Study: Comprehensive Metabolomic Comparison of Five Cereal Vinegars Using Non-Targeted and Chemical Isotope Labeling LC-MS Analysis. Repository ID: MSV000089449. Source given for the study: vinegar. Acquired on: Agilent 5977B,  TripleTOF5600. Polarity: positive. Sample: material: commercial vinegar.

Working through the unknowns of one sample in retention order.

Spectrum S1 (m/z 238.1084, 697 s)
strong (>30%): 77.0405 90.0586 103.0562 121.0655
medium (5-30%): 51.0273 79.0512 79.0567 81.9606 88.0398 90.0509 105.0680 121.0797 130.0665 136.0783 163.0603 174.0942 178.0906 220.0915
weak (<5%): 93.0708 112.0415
Tentative composition C12H16NO4+. The call may need more than this one scan. Much of the strong signal is not assigned to this ion.

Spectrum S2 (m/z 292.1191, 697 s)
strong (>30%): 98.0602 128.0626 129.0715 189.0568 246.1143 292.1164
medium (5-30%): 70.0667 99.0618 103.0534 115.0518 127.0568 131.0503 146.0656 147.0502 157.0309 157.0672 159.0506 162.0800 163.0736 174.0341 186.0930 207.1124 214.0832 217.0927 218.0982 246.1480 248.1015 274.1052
Tentative composition C15H18NO5+.

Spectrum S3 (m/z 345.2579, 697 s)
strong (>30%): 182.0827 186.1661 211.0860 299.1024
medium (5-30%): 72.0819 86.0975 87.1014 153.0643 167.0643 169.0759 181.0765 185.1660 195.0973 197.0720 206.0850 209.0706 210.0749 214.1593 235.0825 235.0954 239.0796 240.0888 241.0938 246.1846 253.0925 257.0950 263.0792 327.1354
Small ions: 86.0975 C5H12N+, 72.0819 C4H10N+. Possible markers: 86.0975 (leucine or isoleucine immonium).

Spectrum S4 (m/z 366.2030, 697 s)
strong (>30%): 86.0979 173.1296 [C8H17N2O2+]
medium (5-30%): 60.0470 120.0809 [C8H10N+] 128.1073 [C7H14NO+] 146.0610 [C9H8NO+] 166.0872 [C9H12NO2+] 201.1235 [C9H17N2O3+] 253.1206 [C15H15N3O+•] 253.1528
weak (<5%): 69.0725 87.0556 [C3H7N2O+] 156.0946 189.1010 207.1167 267.1377
[M+H]+ of C18H27N3O5; a weak lead is Ser-Leu-Phe, CC(C)CC(NC(=O)C(N)CO)C(=O)NC(Cc1ccccc1)C(=O)O or something close to it. Class: Polypeptides.
Structure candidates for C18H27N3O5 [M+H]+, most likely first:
- 18% Ser-Leu-Phe, CC(C)CC(NC(=O)C(N)CO)C(=O)NC(Cc1ccccc1)C(=O)O
- 7% Ser-Ile-Phe, CCC(C)C(NC(=O)C(N)CO)C(=O)NC(Cc1ccccc1)C(=O)O
- 75% something else

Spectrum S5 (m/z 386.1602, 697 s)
strong (>30%): 192.1019 [C11H14NO2+] 386.1590 [precursor]
medium (5-30%): 72.0834 86.0975 [C5H12N+] 164.1075 [C10H14NO+] 176.0662 189.1238 198.1068 216.1008 [C13H14NO2+] 262.1096 [C14H16NO4+]
weak (<5%): 70.0686 99.0434 [C5H7O2+] 120.0841 149.0843 152.1055 164.0706 [C9H10NO2+] 170.1180 [C9H16NO2+] 177.0517 180.1025 [C10H14NO2+] 204.0965 227.0640 242.0920 259.0824 266.0632 274.1040 285.0925 340.1411 371.1478
Tentative composition C21H24NO6+.

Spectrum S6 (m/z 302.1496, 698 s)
strong (>30%): 130.0663 [C9H8N+] 132.0449 [C8H6NO+] 146.0626 157.0740 158.0597 [C10H8NO+] 284.1416 [C16H18N3O2+]
medium (5-30%): 72.0827 86.0955 [C5H12N+] 91.0583 99.0530 104.0516 128.0517 141.1049 142.0640 156.0778 [C6H10N3O2+] 157.0982 [C7H13N2O2+] 167.0723 [C12H9N+•] 169.0764 [C11H9N2+] 169.0981 [C8H13N2O2+] 175.0870 [C10H11N2O+] 197.0900 200.1073 [C13H14NO+] 229.1394 239.1166 [C15H15N2O+] 256.1478
weak (<5%): 182.0914 185.0705 [C11H9N2O+] 228.1104
[M+H]+ of C16H19N3O3; a weak lead is CC(C)C1NC(=O)C2CC3(O)c4ccccc4NC3N2C1=O or something close to it.
Structure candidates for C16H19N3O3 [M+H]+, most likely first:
- 56% CC(C)C1NC(=O)C2CC3(O)c4ccccc4NC3N2C1=O
- 44% something else

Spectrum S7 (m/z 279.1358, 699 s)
strong (>30%): 149.0238 [C8H5O3+]
medium (5-30%): 65.0410 121.0283 [C7H5O2+] 201.0459
weak (<5%): 57.0724 93.0350 98.0608 [C5H8NO+]
Tentative composition C14H19N2O4+.

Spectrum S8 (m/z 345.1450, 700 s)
strong (>30%): 182.0842 [C12H10N2+•] 211.0853 [C10H13NO4+•] 299.1029 [C16H15N2O4+] 345.1456 [precursor]
medium (5-30%): 70.0626 72.0805 [C4H10N+] 86.0969 [C5H12N+] 169.0769 [C11H9N2+] 170.0418 181.0704 185.1680 186.1674 197.0772 198.0855 209.0666 221.0677 [C11H11NO4+•] 223.0829 [C11H13NO4+•] 225.0834 225.1004 [C11H15NO4+•] 235.0931 239.0790 [C11H13NO5+•] 240.0781 [C15H12O3+•] 241.0962 [C14H13N2O2+] 253.1095 263.0720 [C17H11O3+] 281.1097 285.1183 299.0739
Tentative composition C18H21N2O5+. The call may need more than this one scan.
Structure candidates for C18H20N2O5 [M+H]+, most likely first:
- 46% Tyr-Tyr, NC(Cc1ccc(O)cc1)C(=O)NC(Cc1ccc(O)cc1)C(=O)O
- 54% something else

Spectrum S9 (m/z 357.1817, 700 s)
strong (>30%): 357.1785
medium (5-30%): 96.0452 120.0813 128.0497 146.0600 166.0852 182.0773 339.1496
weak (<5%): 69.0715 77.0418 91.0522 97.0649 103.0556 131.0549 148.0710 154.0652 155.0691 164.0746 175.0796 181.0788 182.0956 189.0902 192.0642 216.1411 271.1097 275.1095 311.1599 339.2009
Small ions: 128.0497 C9H6N+, 120.0813 C8H10N+, 96.0452 C5H6NO+. Possible markers: 120.0813 (phenylalanine immonium).

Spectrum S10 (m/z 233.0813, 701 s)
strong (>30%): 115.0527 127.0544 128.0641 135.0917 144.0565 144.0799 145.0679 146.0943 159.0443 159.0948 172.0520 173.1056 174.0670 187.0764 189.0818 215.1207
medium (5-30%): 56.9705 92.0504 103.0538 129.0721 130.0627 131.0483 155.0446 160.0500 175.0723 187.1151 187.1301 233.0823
Tentative composition C13H13O4+. Possibly formed in the source. Much of the strong signal is not assigned to this ion.

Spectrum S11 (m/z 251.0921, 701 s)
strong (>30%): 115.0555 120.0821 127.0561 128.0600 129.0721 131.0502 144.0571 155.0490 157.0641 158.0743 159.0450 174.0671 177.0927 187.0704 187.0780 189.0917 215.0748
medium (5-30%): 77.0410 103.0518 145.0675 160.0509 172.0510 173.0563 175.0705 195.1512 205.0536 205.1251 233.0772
Losses from the precursor: CH2O2 + H2O to 187.0780, C2H2O3 to 177.0927. Small ions: 115.0555 C9H7+.

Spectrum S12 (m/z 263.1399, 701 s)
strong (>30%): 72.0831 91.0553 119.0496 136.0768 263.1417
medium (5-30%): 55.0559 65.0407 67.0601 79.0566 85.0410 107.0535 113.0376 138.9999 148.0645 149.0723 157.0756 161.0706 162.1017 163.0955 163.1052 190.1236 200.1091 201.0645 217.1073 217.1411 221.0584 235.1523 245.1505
Ranked ion formulas (unconfirmed): C14H19N2O3+ 0.23. Small ions: 136.0768 C8H10NO+, 91.0553 C7H7+. Possible markers: 136.0768 (tyrosine immonium), 91.0553 (benzyl or tropylium).

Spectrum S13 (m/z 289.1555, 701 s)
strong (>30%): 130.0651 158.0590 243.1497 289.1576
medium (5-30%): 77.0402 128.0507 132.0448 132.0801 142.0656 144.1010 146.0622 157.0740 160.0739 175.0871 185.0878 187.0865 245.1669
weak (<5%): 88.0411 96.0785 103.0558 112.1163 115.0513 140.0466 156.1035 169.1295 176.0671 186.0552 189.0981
Losses from the precursor: CH2O2 to 243.1497. Small ions: 142.0656 C10H8N+, 130.0651 C9H8N+, 128.0507 C9H6N+. Possible markers: 130.0651 (indole methylene).

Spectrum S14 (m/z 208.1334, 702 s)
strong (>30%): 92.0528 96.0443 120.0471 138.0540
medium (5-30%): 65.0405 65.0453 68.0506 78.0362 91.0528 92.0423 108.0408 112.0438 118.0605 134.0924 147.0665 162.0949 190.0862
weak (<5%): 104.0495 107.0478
The ion is C12H18NO2+.

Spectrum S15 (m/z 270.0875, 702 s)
strong (>30%): 140.0505 [C10H6N+] 167.0598 [C11H7N2+]
medium (5-30%): 91.0564 185.0650 195.0557 [C12H7N2O+] 197.1059 224.1442 226.1388
weak (<5%): 84.0801 96.0494 105.0717 120.9927 128.0608 141.0435 154.0542 156.0853 166.0570 172.0834 178.0614 180.0622 182.0752 182.1047 195.1403 198.1087
Tentative composition C14H12N3O3+.
Structure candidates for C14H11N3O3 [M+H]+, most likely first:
- 11% O=C(O)CNC(=O)c1nccc2c1[nH]c1ccccc12 (in silico)
- 89% something else
